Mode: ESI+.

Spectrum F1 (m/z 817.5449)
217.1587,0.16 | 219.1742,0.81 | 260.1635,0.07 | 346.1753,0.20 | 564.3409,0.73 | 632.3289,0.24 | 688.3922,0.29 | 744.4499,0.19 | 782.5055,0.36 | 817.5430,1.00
Ion C48H73N4O7+, likely [M+NH4]+ of C48H69N3O7; structure open. Likely class: Benzene and substituted derivatives. Elutes at 5.4 min.
Peaks:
- m/z 217.1587 C15H21O+
- m/z 219.1742 C15H23O+
- m/z 346.1753 C18H24N3O4+
- m/z 564.3409 C33H46N3O5+
- m/z 817.5430 C48H73N4O7+ (precursor)
Structure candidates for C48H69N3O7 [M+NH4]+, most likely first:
- CC(C)(C)c1cc(Cn2c(=O)n(Cc3cc(C(C)(C)C)c(O)c(C(C)(C)C)c3)c(=O)n(C(O)c3cc(C(C)(C)C)c(O)c(C(C)(C)C)c3)c2=O)cc(C(C)(C)C)c1O (in silico), p=0.12
- CC(C)(C)c1cc(Cn2c(=O)n(Cc3cc(C(C)(C)C)c(O)c(C(C)(C)C)c3)c(=O)n(Cc3cc(C(C)(C)C)c(O)c(C(C)(C)CO)c3)c2=O)cc(C(C)(C)C)c1O (in silico), p=0.04
- something else, p=0.84

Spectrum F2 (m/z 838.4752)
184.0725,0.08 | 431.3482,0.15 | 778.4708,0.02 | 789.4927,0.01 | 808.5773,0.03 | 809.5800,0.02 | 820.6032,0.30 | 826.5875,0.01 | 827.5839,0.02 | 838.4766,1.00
Tentative composition C48H69KN3O7+. This ion alone may not settle the call. Elutes at 5.4 min.

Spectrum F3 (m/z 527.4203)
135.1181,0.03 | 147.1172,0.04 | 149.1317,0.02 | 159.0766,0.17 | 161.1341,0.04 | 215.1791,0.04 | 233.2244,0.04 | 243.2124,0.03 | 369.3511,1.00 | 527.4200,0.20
Tentative composition C33H55N2O3+. Elutes at 5.4 min.
Peaks:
- m/z 147.1172 C11H15+
- m/z 159.0766 C6H11N2O3+
- m/z 161.1341 C12H17+
- m/z 233.2244 C12H29N2O2+
- m/z 527.4200 C33H55N2O3+ (precursor)

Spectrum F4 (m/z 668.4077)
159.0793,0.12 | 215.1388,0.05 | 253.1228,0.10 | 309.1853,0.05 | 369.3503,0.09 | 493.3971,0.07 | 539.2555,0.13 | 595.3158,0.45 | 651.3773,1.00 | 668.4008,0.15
Tentative formulas, best first: C34H58N3O10+ (score 0.24, explains 89%). Elutes at 5.4 min.

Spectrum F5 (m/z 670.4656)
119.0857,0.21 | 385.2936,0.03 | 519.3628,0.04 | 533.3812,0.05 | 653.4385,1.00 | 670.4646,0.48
Ion C40H64NO7+, likely [M+NH4]+ of C40H60O7; structure open. Elutes at 5.4 min.
Peaks:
- m/z 119.0857 C9H11+
- m/z 533.3812 C32H53O6+
- m/z 653.4385 C40H61O7+ (loss of NH3)
- m/z 670.4646 C40H64NO7+ (precursor)
Structure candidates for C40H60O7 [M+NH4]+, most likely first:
- CCCCCCCCCCCCCCCCCC(=O)OCC(O)C1OC(c2ccc(C)cc2)OC2COC(c3ccc(C)cc3)OC21, p=0.30
- CCCCCCCCCCCCCCCCCC(=O)OCC(O)C1OC(c2ccc(C)c(C)c2)OC2COC(c3ccccc3)OC21 (in silico), p=0.03
- CCCCCCCCCCCCCCCC(=O)OCC(O)C1OC(c2ccc(CC)cc2)OC2COC(c3ccc(CC)cc3)OC21 (in silico), p=0.03
- something else, p=0.64

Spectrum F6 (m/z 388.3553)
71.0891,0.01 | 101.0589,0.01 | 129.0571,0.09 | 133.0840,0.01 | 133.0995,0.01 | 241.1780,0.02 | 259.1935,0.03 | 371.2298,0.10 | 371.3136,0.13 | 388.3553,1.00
Tentative composition C24H47NNaO+. This ion alone may not settle the call. Elutes at 5.5 min.

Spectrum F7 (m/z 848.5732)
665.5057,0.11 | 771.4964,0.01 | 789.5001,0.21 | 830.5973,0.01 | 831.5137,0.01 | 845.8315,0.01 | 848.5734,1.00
Tentative composition C46H84NNaO9P+. A better scan would help confirm this. Elutes at 5.5 min.

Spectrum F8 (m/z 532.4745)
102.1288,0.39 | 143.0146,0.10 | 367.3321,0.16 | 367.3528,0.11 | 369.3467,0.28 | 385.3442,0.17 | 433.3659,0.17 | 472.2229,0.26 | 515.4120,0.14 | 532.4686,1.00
By mass alone: 102.1288 C6H16N+. Elutes at 5.5 min.

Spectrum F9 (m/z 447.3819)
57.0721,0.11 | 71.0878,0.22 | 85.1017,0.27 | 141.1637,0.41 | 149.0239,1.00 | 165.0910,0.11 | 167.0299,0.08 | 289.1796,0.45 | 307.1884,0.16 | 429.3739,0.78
Ion formula C29H51O3+; adduct and structure open. Elutes at 5.5 min.

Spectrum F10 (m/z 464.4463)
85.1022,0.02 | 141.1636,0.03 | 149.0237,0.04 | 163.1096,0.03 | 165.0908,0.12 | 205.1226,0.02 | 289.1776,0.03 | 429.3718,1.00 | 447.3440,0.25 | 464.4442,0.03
Ion formula C30H58NO2+; adduct and structure open. This ion alone may not settle the call. Much of the strong signal is not assigned to this ion. Elutes at 5.5 min.

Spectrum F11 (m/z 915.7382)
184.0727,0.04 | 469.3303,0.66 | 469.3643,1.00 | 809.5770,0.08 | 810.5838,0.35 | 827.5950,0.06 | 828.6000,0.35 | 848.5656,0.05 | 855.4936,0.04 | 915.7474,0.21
Tentative composition C58H100NaO6+. A better scan would help confirm this. Elutes at 5.6 min.
Peaks:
- m/z 469.3643 C29H50NaO3+
- m/z 915.7474 C58H100NaO6+ (precursor)

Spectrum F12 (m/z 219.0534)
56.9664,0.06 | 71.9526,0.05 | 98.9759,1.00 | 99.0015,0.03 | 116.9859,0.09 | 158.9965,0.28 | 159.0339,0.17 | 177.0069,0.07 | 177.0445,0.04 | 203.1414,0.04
Reads as metal adduct ion. Elutes at 5.6 min.

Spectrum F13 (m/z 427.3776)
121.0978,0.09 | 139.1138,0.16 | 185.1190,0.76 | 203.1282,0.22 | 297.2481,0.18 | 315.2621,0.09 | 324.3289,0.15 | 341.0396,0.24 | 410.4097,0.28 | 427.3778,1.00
Ion formula C26H51O4+; adduct and structure open. A better scan would help confirm this. Elutes at 5.6 min.

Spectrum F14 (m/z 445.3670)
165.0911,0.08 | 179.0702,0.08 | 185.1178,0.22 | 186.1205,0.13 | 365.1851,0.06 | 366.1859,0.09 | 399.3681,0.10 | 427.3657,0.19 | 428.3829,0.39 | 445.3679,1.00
Ion formula C29H49O3+; adduct and structure open. A better scan would help confirm this. Elutes at 5.6 min.

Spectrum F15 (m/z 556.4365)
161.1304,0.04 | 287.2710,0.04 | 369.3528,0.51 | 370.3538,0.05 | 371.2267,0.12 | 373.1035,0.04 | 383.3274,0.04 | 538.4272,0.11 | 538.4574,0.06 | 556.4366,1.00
Neutral losses: H2O to 538.4272. Elutes at 5.6 min.

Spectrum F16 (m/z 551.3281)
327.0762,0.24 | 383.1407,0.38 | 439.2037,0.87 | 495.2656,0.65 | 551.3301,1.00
[M+H]+ of C34H47O4P; best candidate, uncertain: bis(2,4-ditert-butylphenyl) phenyl phosphate, CC(C)(C)c1ccc(OP(=O)(Oc2ccccc2)Oc2ccc(C(C)(C)C)cc2C(C)(C)C)c(C(C)(C)C)c1. Likely class: Organic phosphoric acids and derivatives. Elutes at 5.7 min.
Peaks:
- m/z 383.1407 C22H24O4P+
- m/z 439.2037 C26H32O4P+
- m/z 495.2656 C30H40O4P+ (loss of C4H8)
- m/z 551.3301 C34H48O4P+ (precursor)
Structure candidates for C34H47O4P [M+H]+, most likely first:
- bis(2,4-ditert-butylphenyl) phenyl phosphate, CC(C)(C)c1ccc(OP(=O)(Oc2ccccc2)Oc2ccc(C(C)(C)C)cc2C(C)(C)C)c(C(C)(C)C)c1, p=0.55
- something else, p=0.45

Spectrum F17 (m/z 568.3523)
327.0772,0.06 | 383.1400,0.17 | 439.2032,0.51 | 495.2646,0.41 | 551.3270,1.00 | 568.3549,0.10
Ion C34H51NO4P+, likely [M+NH4]+ of C34H47O4P; structure open. Elutes at 5.7 min.
Peaks:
- m/z 327.0772 C18H16O4P+
- m/z 383.1400 C22H24O4P+
- m/z 439.2032 C26H32O4P+
- m/z 495.2646 C30H40O4P+ (loss of C4H11N)
- m/z 551.3270 C34H48O4P+ (loss of NH3)
- m/z 568.3549 C34H51NO4P+ (precursor)
Structure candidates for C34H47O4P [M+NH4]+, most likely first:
- bis(2,4-ditert-butylphenyl) phenyl phosphate, CC(C)(C)c1ccc(OP(=O)(Oc2ccccc2)Oc2ccc(C(C)(C)C)cc2C(C)(C)C)c(C(C)(C)C)c1, p=0.22
- CC(C)(C)c1ccc(OP(=O)(Oc2ccc(C(C)(C)C)cc2)Oc2ccc(C(C)(C)C)cc2C(C)(C)C)cc1 (in silico), p=0.12
- something else, p=0.66

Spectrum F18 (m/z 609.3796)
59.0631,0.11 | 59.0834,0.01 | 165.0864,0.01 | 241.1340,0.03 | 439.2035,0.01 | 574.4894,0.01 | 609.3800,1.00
Tentative composition C36H54N2O4P+. This ion alone may not settle the call. Elutes at 5.7 min.

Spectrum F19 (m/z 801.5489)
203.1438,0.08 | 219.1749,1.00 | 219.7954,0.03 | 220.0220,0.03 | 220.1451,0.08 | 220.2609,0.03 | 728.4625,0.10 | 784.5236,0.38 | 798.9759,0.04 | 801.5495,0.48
[M+NH4]+ of C48H69N3O6; best candidate, uncertain: Irganox 3114, CC(C)(C)c1cc(Cn2c(=O)n(Cc3cc(C(C)(C)C)c(O)c(C(C)(C)C)c3)c(=O)n(Cc3cc(C(C)(C)C)c(O)c(C(C)(C)C)c3)c2=O)cc(C(C)(C)C)c1O. Likely class: Benzene and substituted derivatives. Elutes at 5.7 min.
Peaks:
- m/z 203.1438 C14H19O+
- m/z 219.1749 C15H23O+
- m/z 220.1451 C12H18N3O+
- m/z 728.4625 C44H62N3O6+ (loss of C4H11N)
- m/z 784.5236 C48H70N3O6+ (loss of NH3)
- m/z 801.5495 C48H73N4O6+ (precursor)
Structure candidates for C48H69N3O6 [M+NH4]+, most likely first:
- Irganox 3114, CC(C)(C)c1cc(Cn2c(=O)n(Cc3cc(C(C)(C)C)c(O)c(C(C)(C)C)c3)c(=O)n(Cc3cc(C(C)(C)C)c(O)c(C(C)(C)C)c3)c2=O)cc(C(C)(C)C)c1O, p=0.66
- something else, p=0.34

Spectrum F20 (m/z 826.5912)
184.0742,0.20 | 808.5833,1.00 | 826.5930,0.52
Ion C46H85NO9P+, likely [M+H]+ of C46H84NO9P; structure open. Likely class: Glycerophospholipids. Elutes at 5.7 min.
Peaks:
- m/z 184.0742 C5H15NO4P+
- m/z 808.5833 C46H83NO8P+ (loss of H2O)
- m/z 826.5930 C46H85NO9P+ (precursor)

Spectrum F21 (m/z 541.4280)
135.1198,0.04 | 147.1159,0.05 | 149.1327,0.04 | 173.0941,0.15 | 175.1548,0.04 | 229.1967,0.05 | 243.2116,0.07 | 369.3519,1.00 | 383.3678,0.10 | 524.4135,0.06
Ion formula C35H57O4+; adduct and structure open. Likely class: Steroids and steroid derivatives. A better scan would help confirm this. Elutes at 5.7 min.
Peaks:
- m/z 149.1327 C11H17+
- m/z 229.1967 C17H25+
- m/z 243.2116 C18H27+
- m/z 369.3519 C27H45+
- m/z 383.3678 C28H47+

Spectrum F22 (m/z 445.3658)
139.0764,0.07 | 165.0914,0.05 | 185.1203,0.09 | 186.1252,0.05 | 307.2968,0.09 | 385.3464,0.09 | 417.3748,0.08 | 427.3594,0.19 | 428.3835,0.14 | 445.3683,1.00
Tentative composition C29H49O3+. Elutes at 6.0 min.
Peaks:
- m/z 139.0764 C8H11O2+
- m/z 165.0914 C10H13O2+
- m/z 385.3464 C27H45O+ (loss of C2H4O2)
- m/z 417.3748 C28H49O2+ (loss of CO)
- m/z 427.3594 C29H47O2+ (loss of H2O)
- m/z 445.3683 C29H49O3+ (precursor)
Structure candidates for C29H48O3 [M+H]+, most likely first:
- 4alpha-carboxy-4beta-methyl-5alpha-cholest-8-en-3beta-ol, CC(C)CCCC(C)C1CCC2C3=C(CCC21C)C1(C)CCC(O)C(C)(C(=O)O)C1CC3, p=0.07
- Cc1c(C)c2c(c(C)c1O)C(=O)CC(C)(CCCC(C)CCCC(C)CCCC(C)C)O2, p=0.06
- b-hydroxy-4b-methyl-5a-cholest-7-ene-4a-carboxylate, CC(C)CCCC(C)C1CCC2C3=CCC4C(C)(CCC(O)C4(C)C(=O)O)C3CCC21C, p=0.04
- something else, p=0.83

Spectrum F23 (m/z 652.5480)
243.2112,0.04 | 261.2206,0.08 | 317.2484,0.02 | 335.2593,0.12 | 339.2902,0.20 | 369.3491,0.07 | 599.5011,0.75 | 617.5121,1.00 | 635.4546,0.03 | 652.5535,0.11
Tentative composition C39H74NO6+. Elutes at 6.1 min.
Peaks:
- m/z 261.2206 C18H29O+
- m/z 335.2593 C21H35O3+
- m/z 339.2902 C21H39O3+
- m/z 599.5011 C39H67O4+ (loss of 2 H2O + NH3)
- m/z 617.5121 C39H69O5+ (loss of H2O + NH3)
- m/z 652.5535 C39H74NO6+ (precursor)

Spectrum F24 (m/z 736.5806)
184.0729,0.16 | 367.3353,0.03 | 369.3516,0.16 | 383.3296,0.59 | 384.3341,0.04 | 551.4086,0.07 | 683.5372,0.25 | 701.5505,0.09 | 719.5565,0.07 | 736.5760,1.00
Tentative formulas, best first: C42H78N3O7+ (score 0.60, explains 94%). If right, neutral C42H74N2O7, [M+NH4]+. Under C42H78N3O7+: assigned ions: 719.5565 C42H75N2O7+, 701.5505 C42H73N2O6+, 683.5372 C42H71N2O5+, 551.4086 C31H55N2O6+, 369.3516 C27H45+, 184.0729 C7H10N3O3+. Neutral losses: NH3 to 719.5565, H2O + NH3 to 701.5505. Elutes at 6.1 min.

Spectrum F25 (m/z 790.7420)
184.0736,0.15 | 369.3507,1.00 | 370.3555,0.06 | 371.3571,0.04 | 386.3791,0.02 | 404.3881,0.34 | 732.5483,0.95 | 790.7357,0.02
Tentative composition C54H96NO2+. Elutes at 6.1 min.
Peaks:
- m/z 369.3507 C27H45+
- m/z 404.3881 C27H50NO+

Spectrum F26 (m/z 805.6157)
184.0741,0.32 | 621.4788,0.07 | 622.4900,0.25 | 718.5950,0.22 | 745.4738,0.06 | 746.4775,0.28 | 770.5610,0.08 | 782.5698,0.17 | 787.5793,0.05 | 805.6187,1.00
Tentative composition C45H87N2NaO6P+. This ion alone may not settle the call. Elutes at 6.2 min.

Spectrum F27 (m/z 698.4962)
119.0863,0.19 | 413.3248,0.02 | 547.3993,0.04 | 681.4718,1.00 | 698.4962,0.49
Tentative composition C42H68NO7+. Elutes at 6.2 min.
Peaks:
- m/z 119.0863 C9H11+
- m/z 547.3993 C33H55O6+
- m/z 681.4718 C42H65O7+ (loss of NH3)
- m/z 698.4962 C42H68NO7+ (precursor)
Structure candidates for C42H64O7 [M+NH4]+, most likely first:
- CCCCCCCCCCCCCCCCCC(=O)OCC(O)C1OC(c2ccc(C)c(C)c2)OC2COC(c3ccc(C)c(C)c3)OC21, p=0.14
- something else, p=0.86

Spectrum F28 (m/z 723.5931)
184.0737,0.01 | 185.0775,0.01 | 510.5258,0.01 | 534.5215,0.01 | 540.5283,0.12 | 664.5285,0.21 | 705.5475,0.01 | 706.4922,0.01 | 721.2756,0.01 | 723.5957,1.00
Tentative composition C45H79N4OS+. A better scan would help confirm this. Elutes at 6.2 min.
Peaks:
- m/z 664.5285 C42H70N3OS+ (loss of C3H9N)
- m/z 723.5957 C45H79N4OS+ (precursor)

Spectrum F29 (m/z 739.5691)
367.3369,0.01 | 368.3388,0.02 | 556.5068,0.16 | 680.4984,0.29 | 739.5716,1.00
Ion C40H81N2NaO6P+, likely [M+Na]+ of C40H81N2O6P; structure open. Likely class: Sphingolipids. Elutes at 6.2 min.
Peaks:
- m/z 680.4984 C37H72NNaO6P+ (loss of C3H9N)
- m/z 739.5716 C40H81N2NaO6P+ (precursor)

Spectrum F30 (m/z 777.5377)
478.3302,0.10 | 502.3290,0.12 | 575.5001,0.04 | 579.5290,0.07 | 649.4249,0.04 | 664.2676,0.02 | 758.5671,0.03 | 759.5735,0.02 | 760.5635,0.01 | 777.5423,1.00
Tentative composition C43H79NaO8P+. This ion alone may not settle the call. Elutes at 6.4 min.

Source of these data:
Source: Rattus norvegicus
Study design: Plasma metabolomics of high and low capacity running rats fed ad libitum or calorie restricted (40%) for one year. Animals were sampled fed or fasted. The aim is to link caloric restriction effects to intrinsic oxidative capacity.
This injection: material: plasma; genotype: high capacity runner; time: 52 weeks of diet; treatment: ad libitum feeding; feeding state: Fast; method: reversed phase LC-QTOF
Project: Metabolomics Workbench ST000758 - GNPS - Effects of caloric restriction in HCR/LCR rats
Keywords: Metabolomics Workbench, ST000758, MS analysis
